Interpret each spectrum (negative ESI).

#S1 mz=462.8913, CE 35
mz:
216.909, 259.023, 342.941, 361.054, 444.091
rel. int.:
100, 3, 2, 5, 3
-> Likely inorganic or metal-containing ion. (p = 0.65).

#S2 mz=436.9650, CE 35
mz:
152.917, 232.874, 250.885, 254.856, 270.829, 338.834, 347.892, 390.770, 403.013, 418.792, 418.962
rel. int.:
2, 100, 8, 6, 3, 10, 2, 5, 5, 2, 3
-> Likely inorganic or metal-containing ion. (p = 0.80).

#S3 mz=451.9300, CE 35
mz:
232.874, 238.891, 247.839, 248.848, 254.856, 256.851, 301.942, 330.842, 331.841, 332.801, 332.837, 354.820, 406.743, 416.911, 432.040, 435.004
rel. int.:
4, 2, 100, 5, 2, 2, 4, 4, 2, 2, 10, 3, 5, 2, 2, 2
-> Likely inorganic or metal-containing ion. (p = 0.65).

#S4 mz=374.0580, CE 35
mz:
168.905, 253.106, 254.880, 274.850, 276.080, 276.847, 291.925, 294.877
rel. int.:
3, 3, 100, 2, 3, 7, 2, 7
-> Likely inorganic or metal-containing ion. (p = 0.65).

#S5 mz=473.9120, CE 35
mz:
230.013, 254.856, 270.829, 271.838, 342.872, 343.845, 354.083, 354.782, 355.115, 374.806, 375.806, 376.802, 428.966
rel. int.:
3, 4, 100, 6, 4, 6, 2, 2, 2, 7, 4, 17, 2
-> Likely inorganic or metal-containing ion. (p = 0.65).

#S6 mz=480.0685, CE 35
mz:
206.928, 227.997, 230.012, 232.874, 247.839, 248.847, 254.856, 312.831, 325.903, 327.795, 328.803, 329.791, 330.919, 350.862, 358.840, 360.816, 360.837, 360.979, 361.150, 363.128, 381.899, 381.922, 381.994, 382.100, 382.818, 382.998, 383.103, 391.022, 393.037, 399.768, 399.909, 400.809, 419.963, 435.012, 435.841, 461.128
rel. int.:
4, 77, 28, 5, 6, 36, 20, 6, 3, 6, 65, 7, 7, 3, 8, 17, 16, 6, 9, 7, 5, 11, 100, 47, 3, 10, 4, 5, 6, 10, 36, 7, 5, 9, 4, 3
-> Likely inorganic or metal-containing ion. (p = 0.65).

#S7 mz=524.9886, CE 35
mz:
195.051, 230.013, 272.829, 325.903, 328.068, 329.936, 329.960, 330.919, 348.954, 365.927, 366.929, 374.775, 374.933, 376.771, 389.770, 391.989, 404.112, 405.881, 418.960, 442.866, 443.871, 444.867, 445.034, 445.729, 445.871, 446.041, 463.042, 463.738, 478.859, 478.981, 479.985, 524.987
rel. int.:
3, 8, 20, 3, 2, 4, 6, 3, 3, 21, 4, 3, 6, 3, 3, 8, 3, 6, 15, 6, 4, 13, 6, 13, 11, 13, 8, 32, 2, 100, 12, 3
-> Likely inorganic or metal-containing ion. (p = 0.65).

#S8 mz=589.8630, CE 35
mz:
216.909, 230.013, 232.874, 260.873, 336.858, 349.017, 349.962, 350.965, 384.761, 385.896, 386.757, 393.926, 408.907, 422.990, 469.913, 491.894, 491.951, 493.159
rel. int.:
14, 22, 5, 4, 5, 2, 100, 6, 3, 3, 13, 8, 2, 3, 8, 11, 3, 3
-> Likely inorganic or metal-containing ion. (p = 0.80).
